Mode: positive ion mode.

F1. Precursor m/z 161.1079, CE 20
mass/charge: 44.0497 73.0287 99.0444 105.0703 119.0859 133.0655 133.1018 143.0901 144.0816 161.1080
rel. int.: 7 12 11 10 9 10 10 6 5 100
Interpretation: Likely formula C10H12N2 ([M+H]+, ion C10H13N2+).

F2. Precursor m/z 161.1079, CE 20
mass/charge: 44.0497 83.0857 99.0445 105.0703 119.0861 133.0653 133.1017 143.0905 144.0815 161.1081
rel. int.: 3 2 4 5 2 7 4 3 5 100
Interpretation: Likely formula C10H12N2 ([M+H]+, ion C10H13N2+).

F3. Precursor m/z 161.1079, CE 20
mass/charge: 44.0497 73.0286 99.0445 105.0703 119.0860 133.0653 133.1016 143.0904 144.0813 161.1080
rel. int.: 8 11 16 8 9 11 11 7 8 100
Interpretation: Composition C10H13N2+; not identified further. This scan alone may not settle the call.

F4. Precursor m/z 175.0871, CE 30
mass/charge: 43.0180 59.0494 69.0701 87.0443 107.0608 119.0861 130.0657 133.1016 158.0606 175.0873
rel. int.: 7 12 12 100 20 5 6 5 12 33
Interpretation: Best ion formula, uncertain: C10H11N2O+.

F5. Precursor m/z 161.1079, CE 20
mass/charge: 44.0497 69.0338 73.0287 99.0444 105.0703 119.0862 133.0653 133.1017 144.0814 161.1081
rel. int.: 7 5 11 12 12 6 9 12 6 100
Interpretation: Likely formula C10H12N2 ([M+H]+, ion C10H13N2+).

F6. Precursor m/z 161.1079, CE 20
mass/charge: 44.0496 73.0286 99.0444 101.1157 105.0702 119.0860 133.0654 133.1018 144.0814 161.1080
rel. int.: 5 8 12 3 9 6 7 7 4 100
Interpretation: Likely formula C10H12N2 ([M+H]+, ion C10H13N2+).

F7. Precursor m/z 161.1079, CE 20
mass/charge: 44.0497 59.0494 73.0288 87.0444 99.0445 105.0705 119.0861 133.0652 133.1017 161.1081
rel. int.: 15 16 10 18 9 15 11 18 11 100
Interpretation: Best ion formula, uncertain: C10H13N2+.

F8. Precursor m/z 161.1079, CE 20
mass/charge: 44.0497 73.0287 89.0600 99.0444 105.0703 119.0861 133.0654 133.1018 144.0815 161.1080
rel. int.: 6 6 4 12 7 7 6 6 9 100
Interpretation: Likely formula C10H12N2 ([M+H]+, ion C10H13N2+).

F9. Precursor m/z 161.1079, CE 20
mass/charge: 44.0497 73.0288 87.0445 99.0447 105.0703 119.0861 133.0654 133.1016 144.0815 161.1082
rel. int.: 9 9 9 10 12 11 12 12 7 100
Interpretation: Likely formula C10H12N2 ([M+H]+, ion C10H13N2+).

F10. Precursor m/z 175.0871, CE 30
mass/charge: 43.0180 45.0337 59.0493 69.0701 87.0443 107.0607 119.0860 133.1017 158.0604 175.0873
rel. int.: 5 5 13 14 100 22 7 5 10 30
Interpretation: Best ion formula, uncertain: C10H11N2O+.

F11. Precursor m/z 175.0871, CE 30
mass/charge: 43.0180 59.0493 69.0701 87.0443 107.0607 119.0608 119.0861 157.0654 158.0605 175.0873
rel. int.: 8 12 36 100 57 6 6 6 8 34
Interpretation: Best ion formula, uncertain: C10H11N2O+.

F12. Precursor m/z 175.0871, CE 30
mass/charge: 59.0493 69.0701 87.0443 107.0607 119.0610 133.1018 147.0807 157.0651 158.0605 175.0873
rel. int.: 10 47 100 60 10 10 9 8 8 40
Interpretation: Best ion formula, uncertain: C10H11N2O+.

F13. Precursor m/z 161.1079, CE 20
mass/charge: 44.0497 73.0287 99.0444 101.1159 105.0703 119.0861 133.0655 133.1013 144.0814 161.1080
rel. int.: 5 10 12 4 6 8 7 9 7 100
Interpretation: Likely formula C10H12N2 ([M+H]+, ion C10H13N2+).

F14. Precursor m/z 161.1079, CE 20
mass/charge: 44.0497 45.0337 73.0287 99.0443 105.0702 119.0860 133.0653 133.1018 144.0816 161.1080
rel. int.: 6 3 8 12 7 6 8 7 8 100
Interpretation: Likely formula C10H12N2 ([M+H]+, ion C10H13N2+).

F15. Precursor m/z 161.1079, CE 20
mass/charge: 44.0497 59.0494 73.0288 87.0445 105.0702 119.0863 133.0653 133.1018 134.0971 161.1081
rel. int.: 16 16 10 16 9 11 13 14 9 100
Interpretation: Best ion formula, uncertain: C10H13N2+.

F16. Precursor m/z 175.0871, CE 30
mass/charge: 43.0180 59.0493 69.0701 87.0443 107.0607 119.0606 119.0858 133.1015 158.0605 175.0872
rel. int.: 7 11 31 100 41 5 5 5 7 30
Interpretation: Best ion formula, uncertain: C10H11N2O+.

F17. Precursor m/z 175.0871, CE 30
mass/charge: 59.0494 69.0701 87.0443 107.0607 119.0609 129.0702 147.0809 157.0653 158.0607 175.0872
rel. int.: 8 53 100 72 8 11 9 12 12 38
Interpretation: Best ion formula, uncertain: C10H11N2O+.

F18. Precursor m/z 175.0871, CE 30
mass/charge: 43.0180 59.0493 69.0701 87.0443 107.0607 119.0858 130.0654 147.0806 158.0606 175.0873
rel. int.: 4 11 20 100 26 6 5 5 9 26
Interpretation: Best ion formula, uncertain: C10H11N2O+. This scan alone may not settle the call.

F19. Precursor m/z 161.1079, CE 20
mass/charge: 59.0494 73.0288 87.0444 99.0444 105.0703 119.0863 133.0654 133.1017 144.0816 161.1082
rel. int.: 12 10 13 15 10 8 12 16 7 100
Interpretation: Likely formula C10H12N2 ([M+H]+, ion C10H13N2+).

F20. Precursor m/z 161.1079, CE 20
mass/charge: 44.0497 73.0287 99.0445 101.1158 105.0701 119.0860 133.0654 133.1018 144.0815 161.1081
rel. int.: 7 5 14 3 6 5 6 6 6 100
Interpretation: Likely formula C10H12N2 ([M+H]+, ion C10H13N2+).

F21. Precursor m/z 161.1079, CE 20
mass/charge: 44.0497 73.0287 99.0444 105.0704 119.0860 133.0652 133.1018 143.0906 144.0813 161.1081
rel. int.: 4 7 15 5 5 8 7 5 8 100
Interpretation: Likely formula C10H12N2 ([M+H]+, ion C10H13N2+).

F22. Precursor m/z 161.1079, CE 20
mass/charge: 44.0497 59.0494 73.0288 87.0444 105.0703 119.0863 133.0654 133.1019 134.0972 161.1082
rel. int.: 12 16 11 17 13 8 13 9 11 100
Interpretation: Best ion formula, uncertain: C10H13N2+.

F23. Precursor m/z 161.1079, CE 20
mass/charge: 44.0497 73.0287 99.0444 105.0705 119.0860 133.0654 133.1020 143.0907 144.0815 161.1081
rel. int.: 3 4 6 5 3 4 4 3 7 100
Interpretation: Likely formula C10H12N2 ([M+H]+, ion C10H13N2+).

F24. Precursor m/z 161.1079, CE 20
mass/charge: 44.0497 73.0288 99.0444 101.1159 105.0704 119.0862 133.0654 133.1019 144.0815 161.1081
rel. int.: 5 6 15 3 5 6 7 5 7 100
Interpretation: Likely formula C10H12N2 ([M+H]+, ion C10H13N2+).

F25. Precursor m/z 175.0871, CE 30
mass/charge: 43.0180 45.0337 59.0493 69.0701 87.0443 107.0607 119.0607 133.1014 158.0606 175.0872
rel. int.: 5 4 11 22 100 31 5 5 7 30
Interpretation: Best ion formula, uncertain: C10H11N2O+. This scan alone may not settle the call.

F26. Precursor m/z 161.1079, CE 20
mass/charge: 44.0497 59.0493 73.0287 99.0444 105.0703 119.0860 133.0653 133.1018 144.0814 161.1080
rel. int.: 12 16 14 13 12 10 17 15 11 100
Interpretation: Best ion formula, uncertain: C10H13N2+.

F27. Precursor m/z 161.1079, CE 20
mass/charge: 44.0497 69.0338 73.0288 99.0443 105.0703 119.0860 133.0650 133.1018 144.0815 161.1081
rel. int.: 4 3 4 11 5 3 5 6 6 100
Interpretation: Likely formula C10H12N2 ([M+H]+, ion C10H13N2+).

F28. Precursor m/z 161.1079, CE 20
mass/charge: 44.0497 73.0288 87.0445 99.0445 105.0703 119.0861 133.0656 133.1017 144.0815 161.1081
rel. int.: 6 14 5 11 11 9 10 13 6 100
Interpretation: Likely formula C10H12N2 ([M+H]+, ion C10H13N2+).

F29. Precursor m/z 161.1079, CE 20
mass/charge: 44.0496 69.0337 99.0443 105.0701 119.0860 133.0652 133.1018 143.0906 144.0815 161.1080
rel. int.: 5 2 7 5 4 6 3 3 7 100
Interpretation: Likely formula C10H12N2 ([M+H]+, ion C10H13N2+).

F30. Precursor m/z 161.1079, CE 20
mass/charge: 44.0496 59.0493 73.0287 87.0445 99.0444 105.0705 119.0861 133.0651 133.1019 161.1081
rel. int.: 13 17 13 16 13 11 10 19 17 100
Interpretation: Likely formula C10H12N2 ([M+H]+, ion C10H13N2+).

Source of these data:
Mass spectrometer: Thermo Orbitrap Exploris 480
Clinical group: ME/CFS patient
Material: feces
Extract: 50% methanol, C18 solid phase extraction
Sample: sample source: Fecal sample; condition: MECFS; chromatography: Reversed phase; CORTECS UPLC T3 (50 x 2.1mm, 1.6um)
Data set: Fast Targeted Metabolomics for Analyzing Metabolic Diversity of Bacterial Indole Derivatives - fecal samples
